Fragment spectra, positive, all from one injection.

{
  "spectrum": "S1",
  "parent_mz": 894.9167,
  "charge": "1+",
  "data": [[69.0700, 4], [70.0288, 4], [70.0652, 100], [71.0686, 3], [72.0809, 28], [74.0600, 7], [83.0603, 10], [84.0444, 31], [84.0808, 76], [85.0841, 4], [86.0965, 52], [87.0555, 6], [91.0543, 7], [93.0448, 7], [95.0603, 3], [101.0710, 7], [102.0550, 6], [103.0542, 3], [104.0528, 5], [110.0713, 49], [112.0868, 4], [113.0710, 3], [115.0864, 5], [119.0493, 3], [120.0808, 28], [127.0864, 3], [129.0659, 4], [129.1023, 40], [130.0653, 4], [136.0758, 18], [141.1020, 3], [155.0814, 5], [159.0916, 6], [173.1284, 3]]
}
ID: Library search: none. No confident formula. Small ions: 159.0916 C10H11N2+, 136.0758 C8H10NO+, 129.1023 C6H13N2O+, 120.0808 C8H10N+, 110.0713 C5H8N3+, 102.0550 C4H8NO2+, 101.0710 C4H9N2O+, 93.0448 C5H5N2+, 91.0543 C7H7+, 87.0555 C3H7N2O+, 86.0965 C5H12N+, 84.0808 C5H10N+, 84.0444 C4H6NO+, 83.0603 C4H7N2+, 74.0600 C3H8NO+, 72.0809 C4H10N+, 70.0652 C4H8N+. Often a marker: 136.0758 (tyrosine immonium), 120.0808 (phenylalanine immonium), 110.0713 (histidine immonium); isomers are possible. Retention time: 6.1 min.

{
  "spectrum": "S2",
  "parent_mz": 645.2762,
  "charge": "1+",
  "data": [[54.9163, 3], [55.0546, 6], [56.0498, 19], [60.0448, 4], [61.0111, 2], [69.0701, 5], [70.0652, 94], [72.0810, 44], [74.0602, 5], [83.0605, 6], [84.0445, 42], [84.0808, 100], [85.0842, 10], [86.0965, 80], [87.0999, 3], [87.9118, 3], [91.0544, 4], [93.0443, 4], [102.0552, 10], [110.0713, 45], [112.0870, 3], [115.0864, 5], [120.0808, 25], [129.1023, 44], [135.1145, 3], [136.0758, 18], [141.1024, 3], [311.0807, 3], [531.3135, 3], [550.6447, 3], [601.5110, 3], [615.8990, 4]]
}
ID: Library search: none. Formula candidates: C31H41N4O11+ 0.08. Small ions: 136.0758 C8H10NO+, 129.1023 C6H13N2O+, 120.0808 C8H10N+, 115.0864 C5H11N2O+, 110.0713 C5H8N3+, 102.0552 C4H8NO2+, 86.0965 C5H12N+, 84.0808 C5H10N+, 84.0445 C4H6NO+, 83.0605 C4H7N2+, 74.0602 C3H8NO+, 72.0810 C4H10N+, 70.0652 C4H8N+, 69.0701 C5H9+, 56.0498 C3H6N+, 55.0546 C4H7+. Often a marker: 136.0758 (tyrosine immonium), 120.0808 (phenylalanine immonium), 110.0713 (histidine immonium); isomers are possible. Retention time: 6.1 min.

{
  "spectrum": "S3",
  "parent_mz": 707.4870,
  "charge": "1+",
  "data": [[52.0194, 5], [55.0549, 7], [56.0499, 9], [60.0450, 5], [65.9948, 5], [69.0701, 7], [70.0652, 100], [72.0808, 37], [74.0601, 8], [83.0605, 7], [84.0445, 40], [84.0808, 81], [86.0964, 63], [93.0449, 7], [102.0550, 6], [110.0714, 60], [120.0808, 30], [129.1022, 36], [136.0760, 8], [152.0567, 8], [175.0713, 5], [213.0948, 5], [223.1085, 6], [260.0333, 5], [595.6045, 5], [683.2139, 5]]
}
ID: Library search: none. No confident formula. Small ions: 136.0760 C8H10NO+, 129.1022 C6H13N2O+, 120.0808 C8H10N+, 110.0714 C5H8N3+, 102.0550 C4H8NO2+, 93.0449 C5H5N2+, 86.0964 C5H12N+, 84.0808 C5H10N+, 84.0445 C4H6NO+, 83.0605 C4H7N2+, 74.0601 C3H8NO+, 72.0808 C4H10N+, 70.0652 C4H8N+, 69.0701 C5H9+, 60.0450 C2H6NO+, 56.0499 C3H6N+. Often a marker: 120.0808 (phenylalanine immonium), 110.0714 (histidine immonium), 86.0964 (leucine or isoleucine immonium); isomers are possible. Retention time: 6.3 min.

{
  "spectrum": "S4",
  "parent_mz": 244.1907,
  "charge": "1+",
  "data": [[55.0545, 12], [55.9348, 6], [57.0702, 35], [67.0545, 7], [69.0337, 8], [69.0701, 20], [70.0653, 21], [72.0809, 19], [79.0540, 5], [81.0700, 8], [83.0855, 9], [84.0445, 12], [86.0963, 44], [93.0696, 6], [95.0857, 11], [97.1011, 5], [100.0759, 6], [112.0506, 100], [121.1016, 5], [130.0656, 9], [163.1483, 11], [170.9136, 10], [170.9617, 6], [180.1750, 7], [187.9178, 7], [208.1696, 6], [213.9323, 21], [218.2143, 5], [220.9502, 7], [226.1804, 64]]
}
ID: C13H26NO3+; most likely C13H25NO3 as [M+H]+. No structure assigned. (p = 0.80). Retention time: 6.6 min.
Assigned peaks: 226.1804 C13H24NO2+ loss of H2O; 208.1696 C13H22NO+ loss of 2 H2O; 180.1750 C12H22N+ loss of CH2O2 + H2O; 163.1483 C12H19+ loss of CH7NO3; 121.1016 C9H13+; 100.0759 C5H10NO+; 97.1011 C7H13+; 95.0857 C7H11+; 93.0696 C7H9+; 86.0963 C5H12N+; 84.0445 C4H6NO+; 83.0855 C6H11+; 81.0700 C6H9+; 79.0540 C6H7+; 72.0809 C4H10N+; 70.0653 C4H8N+; 69.0701 C5H9+; 69.0337 C4H5O+; 67.0545 C5H7+; 57.0702 C4H9+; 55.0545 C4H7+

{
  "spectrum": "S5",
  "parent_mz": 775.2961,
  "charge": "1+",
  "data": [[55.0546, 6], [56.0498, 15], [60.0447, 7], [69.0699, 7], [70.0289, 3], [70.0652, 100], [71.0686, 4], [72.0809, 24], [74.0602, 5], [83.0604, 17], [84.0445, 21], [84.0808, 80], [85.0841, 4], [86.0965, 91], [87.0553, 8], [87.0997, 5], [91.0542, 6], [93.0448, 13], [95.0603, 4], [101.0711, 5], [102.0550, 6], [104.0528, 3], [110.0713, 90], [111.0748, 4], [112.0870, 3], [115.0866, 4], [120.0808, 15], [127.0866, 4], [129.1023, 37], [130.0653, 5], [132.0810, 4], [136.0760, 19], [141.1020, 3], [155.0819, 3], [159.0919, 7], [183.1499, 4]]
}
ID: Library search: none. No confident formula. Small ions: 159.0919 C10H11N2+, 136.0760 C8H10NO+, 129.1023 C6H13N2O+, 120.0808 C8H10N+, 110.0713 C5H8N3+, 102.0550 C4H8NO2+, 93.0448 C5H5N2+, 91.0542 C7H7+, 87.0553 C3H7N2O+, 86.0965 C5H12N+, 84.0808 C5H10N+, 84.0445 C4H6NO+, 83.0604 C4H7N2+, 74.0602 C3H8NO+, 72.0809 C4H10N+, 70.0652 C4H8N+, 69.0699 C5H9+, 60.0447 C2H6NO+, 56.0498 C3H6N+, 55.0546 C4H7+. Often a marker: 136.0760 (tyrosine immonium), 110.0713 (histidine immonium), 86.0965 (leucine or isoleucine immonium); isomers are possible. Retention time: 6.1 min.

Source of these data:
Organism or sample type: Mus musculus
Acquired on: Q Exactive
Preparation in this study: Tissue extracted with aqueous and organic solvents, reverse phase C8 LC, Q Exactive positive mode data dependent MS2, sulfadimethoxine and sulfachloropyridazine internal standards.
Sample: setting: ileum; health: Chagas disease; treatment: Trypanosoma cruzi infection; time: 89 days post infection; method: C8 reverse phase, positive mode, Q Exactive ddMS2; material: small intestine tissue; distance from anus: 15 cm
Dataset: Mice GIMap Small-Intestine Positive
